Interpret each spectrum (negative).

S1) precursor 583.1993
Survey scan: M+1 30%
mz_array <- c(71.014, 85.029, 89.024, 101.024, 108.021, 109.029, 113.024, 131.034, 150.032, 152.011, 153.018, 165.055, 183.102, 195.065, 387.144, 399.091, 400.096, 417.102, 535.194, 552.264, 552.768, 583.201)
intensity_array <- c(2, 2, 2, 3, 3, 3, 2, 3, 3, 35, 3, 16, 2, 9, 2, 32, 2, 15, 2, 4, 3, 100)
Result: Small ions: 131.034 C5H7O4-, 113.024 C5H5O3-, 109.029 C6H5O2-, 101.024 C4H5O3-, 89.024 C3H5O3-, 85.029 C4H5O2-, 71.014 C3H3O2-. Ranked ion formulas (unconfirmed): C27H35O14- (score 0.37, explains 85%). Observed at 3.3 min. Collision energy 30.

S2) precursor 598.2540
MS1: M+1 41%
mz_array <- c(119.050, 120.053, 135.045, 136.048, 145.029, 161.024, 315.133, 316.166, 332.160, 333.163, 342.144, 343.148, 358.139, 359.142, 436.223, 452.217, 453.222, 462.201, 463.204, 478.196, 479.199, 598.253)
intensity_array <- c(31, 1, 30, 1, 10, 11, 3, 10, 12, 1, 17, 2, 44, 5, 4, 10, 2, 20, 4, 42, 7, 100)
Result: Ranked ion formulas (unconfirmed): C34H36N3O7- (score 0.11, explains 96%). Observed at 3.4 min. Collision energy 30.

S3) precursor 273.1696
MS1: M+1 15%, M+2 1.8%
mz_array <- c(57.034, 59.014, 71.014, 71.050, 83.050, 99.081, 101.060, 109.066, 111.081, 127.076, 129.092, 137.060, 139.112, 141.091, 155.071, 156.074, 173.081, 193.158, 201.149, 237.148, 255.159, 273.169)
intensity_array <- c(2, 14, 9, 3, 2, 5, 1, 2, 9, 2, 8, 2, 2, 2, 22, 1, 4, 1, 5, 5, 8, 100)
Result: Tentatively the lipid FA 14:1;O3 (C14H26O5, [M-H]-). Observed at 3.4 min. Collision energy 30.
Assigned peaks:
57.034 C3H5O-
59.014 C2H3O2-
71.014 C3H3O2-
71.050 C4H7O-
83.050 C5H7O-
99.081 C6H11O-
101.060 C5H9O2-
109.066 C7H9O-
111.081 C7H11O-
127.076 C7H11O2-
129.092 C7H13O2-
137.060 C8H9O2-
139.112 C9H15O-
141.091 C8H13O2-
155.071 C8H11O3-
173.081 C8H13O4-
193.158 C13H21O- (CH4O4 lost)
201.149 C11H21O3- (C3H4O2 lost)
237.148 C14H21O3- (2 H2O lost)
255.159 C14H23O4- (H2O lost)
273.169 precursor

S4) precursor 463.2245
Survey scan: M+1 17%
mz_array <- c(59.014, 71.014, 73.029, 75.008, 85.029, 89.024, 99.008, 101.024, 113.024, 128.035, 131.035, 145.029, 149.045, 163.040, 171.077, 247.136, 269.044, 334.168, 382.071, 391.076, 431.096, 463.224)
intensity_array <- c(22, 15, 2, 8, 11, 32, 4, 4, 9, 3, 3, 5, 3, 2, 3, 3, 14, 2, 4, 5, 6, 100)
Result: Likely multiply charged ion. This ion alone may not settle the call. Observed at 3.4 min. Collision energy 30.

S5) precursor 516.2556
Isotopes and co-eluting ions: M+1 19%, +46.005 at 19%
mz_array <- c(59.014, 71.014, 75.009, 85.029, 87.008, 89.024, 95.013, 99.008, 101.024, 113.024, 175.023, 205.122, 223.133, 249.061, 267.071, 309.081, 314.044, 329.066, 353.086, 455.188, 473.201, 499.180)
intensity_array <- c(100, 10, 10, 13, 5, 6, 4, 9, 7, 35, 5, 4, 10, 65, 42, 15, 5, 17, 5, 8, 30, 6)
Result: Likely multiply charged ion. This ion alone may not settle the call. Observed at 3.4 min. Collision energy 30.

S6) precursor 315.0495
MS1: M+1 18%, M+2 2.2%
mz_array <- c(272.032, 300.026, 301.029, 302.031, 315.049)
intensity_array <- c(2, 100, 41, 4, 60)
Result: [M-H]- of C16H12O7; probably Isorhamnetin, COc1cc(-c2oc3cc(O)cc(O)c3c(=O)c2O)ccc1O or a near isomer. Observed at 3.4 min. Collision energy 30.
Structure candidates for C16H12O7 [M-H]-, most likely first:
Isorhamnetin, COc1cc(-c2oc3cc(O)cc(O)c3c(=O)c2O)ccc1O, p=0.29
Tamarixetin, COc1ccc(-c2oc3cc(O)cc(O)c3c(=O)c2O)cc1O, p=0.14
3-O-methylquercetin, COc1c(-c2ccc(O)c(O)c2)oc2cc(O)cc(O)c2c1=O, p=0.03
something else, p=0.54
Assigned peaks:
300.026 C15H8O7-•
315.049 precursor

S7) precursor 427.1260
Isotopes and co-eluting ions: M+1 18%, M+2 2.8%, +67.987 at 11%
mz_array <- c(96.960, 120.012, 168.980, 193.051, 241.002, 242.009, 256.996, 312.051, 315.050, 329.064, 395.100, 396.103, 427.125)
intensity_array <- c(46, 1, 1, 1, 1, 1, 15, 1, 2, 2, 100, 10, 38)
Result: Tentative composition C16H27O11S-. This ion alone may not settle the call. Observed at 3.4 min. Collision energy 30.
Assigned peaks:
96.960 HO4S-
256.996 C6H9O9S-
395.100 C15H23O10S- (CH4O lost)
427.125 precursor

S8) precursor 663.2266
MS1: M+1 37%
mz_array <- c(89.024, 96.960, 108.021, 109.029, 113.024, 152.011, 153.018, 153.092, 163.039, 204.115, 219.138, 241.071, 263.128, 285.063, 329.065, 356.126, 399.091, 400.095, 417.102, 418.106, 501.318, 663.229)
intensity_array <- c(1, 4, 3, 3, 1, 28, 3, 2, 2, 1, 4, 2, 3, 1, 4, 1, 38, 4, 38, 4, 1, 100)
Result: Likely formula C32H40O15 ([M-H]-, ion C32H39O15-). Observed at 3.4 min. Collision energy 30.
Assigned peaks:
109.029 C6H5O2-
152.011 C7H4O4-•
153.018 C7H5O4-
153.092 C9H13O2-
163.039 C9H7O3-
219.138 C14H19O2-
241.071 C11H13O6-
263.128 C15H19O4-
329.065 C17H13O7-
399.091 C17H19O11-
417.102 C17H21O12-
663.229 precursor

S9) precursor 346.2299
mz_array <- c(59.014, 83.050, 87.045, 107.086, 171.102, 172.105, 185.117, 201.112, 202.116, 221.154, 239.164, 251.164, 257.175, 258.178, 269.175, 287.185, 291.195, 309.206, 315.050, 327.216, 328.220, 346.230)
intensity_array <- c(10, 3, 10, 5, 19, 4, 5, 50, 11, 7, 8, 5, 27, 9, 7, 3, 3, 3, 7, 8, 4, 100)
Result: Likely formula C18H34O6 ([M-H]-, ion C18H33O6-). The selected precursor is its M+1 isotope peak. Observed at 3.4 min. Collision energy 30.

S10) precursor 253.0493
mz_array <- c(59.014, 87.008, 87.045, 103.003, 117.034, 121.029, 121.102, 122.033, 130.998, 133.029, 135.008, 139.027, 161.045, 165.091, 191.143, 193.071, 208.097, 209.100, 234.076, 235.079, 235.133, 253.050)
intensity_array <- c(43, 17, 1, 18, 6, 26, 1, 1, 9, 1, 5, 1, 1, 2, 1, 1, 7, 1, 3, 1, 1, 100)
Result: Composition C15H9O4-; not identified further. The spectrum may be mixed. Observed at 3.4 min. Collision energy 30.
Assigned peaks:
87.008 C3H3O3-
103.003 C3H3O4-
117.034 C8H5O-
121.029 C7H5O2-
253.050 precursor

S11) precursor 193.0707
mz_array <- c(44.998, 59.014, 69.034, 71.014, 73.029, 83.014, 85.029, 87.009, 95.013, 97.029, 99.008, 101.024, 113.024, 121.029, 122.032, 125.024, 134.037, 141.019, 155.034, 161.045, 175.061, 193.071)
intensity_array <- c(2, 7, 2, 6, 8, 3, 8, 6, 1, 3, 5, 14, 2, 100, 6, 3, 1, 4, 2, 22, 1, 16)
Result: [M-H]- of C7H14O6; probably Quebrachitol, COC1C(O)C(O)C(O)C(O)C1O or a near isomer. The spectrum may be mixed. Observed at 3.4 min. Collision energy 30.
Structure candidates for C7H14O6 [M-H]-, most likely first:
Quebrachitol, COC1C(O)C(O)C(O)C(O)C1O, p=0.32
something else, p=0.68
Assigned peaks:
59.014 C2H3O2-
71.014 C3H3O2-
73.029 C3H5O2-
85.029 C4H5O2-
87.009 C3H3O3-
99.008 C4H3O3- (C3H10O3 lost)
101.024 C4H5O3- (C3H8O3 lost)
121.029 C7H5O2- (H8O4 lost)
161.045 C6H9O5- (CH4O lost)
193.071 precursor

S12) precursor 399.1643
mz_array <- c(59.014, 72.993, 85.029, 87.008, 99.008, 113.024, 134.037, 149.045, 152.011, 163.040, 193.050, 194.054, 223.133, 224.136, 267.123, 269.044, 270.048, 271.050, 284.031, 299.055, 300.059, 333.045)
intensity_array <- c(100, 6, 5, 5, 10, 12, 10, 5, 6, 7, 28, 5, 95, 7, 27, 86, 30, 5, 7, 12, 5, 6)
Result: Tentative composition C19H27O9-. The spectrum may be mixed. Observed at 3.4 min. Collision energy 30.
Assigned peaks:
59.014 C2H3O2-
72.993 C2HO3-
85.029 C4H5O2-
87.008 C3H3O3-
99.008 C4H3O3-
113.024 C5H5O3-
134.037 C8H6O2-•
149.045 C5H9O5-
163.040 C9H7O3-
193.050 C10H9O4-
223.133 C13H19O3-
267.123 C14H19O5-

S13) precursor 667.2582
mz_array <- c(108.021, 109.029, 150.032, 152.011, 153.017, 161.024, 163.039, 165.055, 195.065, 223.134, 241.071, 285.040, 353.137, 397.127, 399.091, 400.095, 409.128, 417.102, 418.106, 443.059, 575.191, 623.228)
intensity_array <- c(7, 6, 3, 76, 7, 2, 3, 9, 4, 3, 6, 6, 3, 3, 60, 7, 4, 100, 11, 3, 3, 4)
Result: Tentative composition C32H43O15-. The spectrum may be mixed. Observed at 3.5 min. Collision energy 30.
Assigned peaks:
109.029 C6H5O2-
152.011 C7H4O4-•
165.055 C9H9O3-
195.065 C10H11O4-
241.071 C11H13O6-
285.040 C15H9O6-
399.091 C17H19O11-
417.102 C17H21O12-

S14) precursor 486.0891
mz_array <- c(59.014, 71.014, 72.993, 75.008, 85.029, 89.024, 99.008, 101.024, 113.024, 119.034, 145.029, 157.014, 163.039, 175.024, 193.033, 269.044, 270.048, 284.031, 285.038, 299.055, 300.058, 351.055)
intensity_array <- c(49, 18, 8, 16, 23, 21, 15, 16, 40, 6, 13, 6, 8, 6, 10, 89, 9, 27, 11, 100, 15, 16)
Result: Small ions: 157.014 C6H5O5-, 119.034 C4H7O4-, 113.024 C5H5O3-, 101.024 C4H5O3-, 99.008 C4H3O3-, 89.024 C3H5O3-, 85.029 C4H5O2-, 75.008 C2H3O3-, 72.993 C2HO3-, 71.014 C3H3O2-, 59.014 C2H3O2-. Commonly read as 113.024 (hexuronic acid or hexose fragment), 89.024 (lactate), though other structures fit. The spectrum may be mixed. Observed at 3.5 min. Collision energy 30.

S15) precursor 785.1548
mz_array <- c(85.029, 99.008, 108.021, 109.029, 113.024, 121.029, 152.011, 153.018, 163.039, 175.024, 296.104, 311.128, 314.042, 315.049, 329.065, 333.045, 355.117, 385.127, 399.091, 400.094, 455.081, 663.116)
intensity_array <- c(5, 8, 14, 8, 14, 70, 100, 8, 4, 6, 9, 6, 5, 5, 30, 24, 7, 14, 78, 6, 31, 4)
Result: Composition C36H33O20-; not identified further. This scan alone may not settle the call. The spectrum may be mixed. Observed at 3.5 min. Collision energy 30.
Assigned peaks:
85.029 C4H5O2-
99.008 C4H3O3-
108.021 C6H4O2-•
109.029 C6H5O2-
113.024 C5H5O3-
121.029 C7H5O2-
152.011 C7H4O4-•
153.018 C7H5O4-
175.024 C6H7O6-
311.128 C19H19O4-
315.049 C16H11O7-
329.065 C17H13O7-
333.045 C12H13O11-
355.117 C20H19O6-
385.127 C21H21O7-
399.091 C17H19O11-
455.081 C19H19O13-
663.116 C29H27O18-

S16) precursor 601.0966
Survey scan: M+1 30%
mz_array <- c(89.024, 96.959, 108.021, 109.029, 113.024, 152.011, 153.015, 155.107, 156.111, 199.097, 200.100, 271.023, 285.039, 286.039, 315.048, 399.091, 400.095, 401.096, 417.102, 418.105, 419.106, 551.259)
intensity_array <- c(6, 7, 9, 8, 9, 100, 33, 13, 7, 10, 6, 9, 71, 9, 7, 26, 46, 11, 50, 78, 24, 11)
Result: Tentative composition C31H21O13-. This ion alone may not settle the call. Observed at 3.5 min. Collision energy 30.

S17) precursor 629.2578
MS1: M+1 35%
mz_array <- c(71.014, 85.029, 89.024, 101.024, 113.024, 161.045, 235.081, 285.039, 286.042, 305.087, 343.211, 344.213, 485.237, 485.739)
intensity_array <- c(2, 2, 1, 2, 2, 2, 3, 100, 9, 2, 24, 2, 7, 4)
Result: Tentative composition C33H41O12-. Observed at 3.5 min. Collision energy 30.
Assigned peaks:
285.039 C15H9O6-
343.211 C18H31O6-

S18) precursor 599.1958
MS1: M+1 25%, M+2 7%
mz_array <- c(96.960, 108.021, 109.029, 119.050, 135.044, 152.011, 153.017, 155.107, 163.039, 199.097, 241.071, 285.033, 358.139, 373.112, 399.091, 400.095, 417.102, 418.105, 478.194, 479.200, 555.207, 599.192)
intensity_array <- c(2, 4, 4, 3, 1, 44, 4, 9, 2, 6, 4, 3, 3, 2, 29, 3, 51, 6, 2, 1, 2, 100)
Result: Small ions: 155.107 C9H15O2-, 109.029 C6H5O2-. Ranked ion formulas (unconfirmed): C28H31N4O11- (score 0.12, explains 95%). Observed at 3.5 min. Collision energy 30.

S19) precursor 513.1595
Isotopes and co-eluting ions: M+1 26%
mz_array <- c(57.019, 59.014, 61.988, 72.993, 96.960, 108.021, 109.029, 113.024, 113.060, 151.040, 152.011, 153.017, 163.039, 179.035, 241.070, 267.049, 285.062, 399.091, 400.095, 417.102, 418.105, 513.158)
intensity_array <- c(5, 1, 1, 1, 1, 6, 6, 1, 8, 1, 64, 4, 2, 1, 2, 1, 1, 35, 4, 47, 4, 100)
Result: Tentative composition C23H29O13-. Observed at 3.5 min. Collision energy 30.
Assigned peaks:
109.029 C6H5O2-
113.060 C6H9O2-
152.011 C7H4O4-•
399.091 C17H19O11-
417.102 C17H21O12- (C6H8O lost)
513.158 precursor

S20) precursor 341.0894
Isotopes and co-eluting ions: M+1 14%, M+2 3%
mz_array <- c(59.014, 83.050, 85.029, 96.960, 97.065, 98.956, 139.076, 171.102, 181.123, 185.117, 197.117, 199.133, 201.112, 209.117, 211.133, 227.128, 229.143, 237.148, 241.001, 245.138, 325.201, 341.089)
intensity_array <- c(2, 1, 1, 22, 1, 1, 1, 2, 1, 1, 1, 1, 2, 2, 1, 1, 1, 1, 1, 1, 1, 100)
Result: Likely formula C12H22O9S ([M-H]-, ion C12H21O9S-). Observed at 3.5 min. Collision energy 30.
Assigned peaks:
59.014 C2H3O2-
85.029 C4H5O2-
96.960 HO4S-
171.102 C9H15O3-
181.123 C11H17O2-
201.112 C10H17O4-
341.089 precursor

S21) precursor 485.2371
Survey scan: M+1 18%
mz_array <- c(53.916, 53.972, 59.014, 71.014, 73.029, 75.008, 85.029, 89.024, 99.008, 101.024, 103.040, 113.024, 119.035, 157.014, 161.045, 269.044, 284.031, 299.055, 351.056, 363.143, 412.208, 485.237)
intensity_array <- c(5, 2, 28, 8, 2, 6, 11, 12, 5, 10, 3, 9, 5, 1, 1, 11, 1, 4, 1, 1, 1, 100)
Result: Likely multiply charged ion. This ion alone may not settle the call. Observed at 3.5 min. Collision energy 30.

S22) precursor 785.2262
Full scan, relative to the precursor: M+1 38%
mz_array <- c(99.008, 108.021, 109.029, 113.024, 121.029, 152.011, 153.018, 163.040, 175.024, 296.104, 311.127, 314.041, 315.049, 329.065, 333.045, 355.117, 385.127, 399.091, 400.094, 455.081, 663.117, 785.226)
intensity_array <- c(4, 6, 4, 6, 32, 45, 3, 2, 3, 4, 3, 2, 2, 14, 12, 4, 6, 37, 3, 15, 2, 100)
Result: Small ions: 113.024 C5H5O3-, 109.029 C6H5O2-, 99.008 C4H3O3-. Observed at 3.5 min. Collision energy 30.

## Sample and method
Species: Medicago sativa (alfalfa silage)
Acquired on: Thermo Orbitrap Exploris 120
Material: alfalfa silage
Method: negative mode
Treatment: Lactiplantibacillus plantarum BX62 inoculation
Run details: chromatography: Reversed phase; Phenomenex Kinetex HILIC (50 x 2.1 mm, 2.6 μm); factor: BX62 inoculation; sample source: BX62 Silage
Data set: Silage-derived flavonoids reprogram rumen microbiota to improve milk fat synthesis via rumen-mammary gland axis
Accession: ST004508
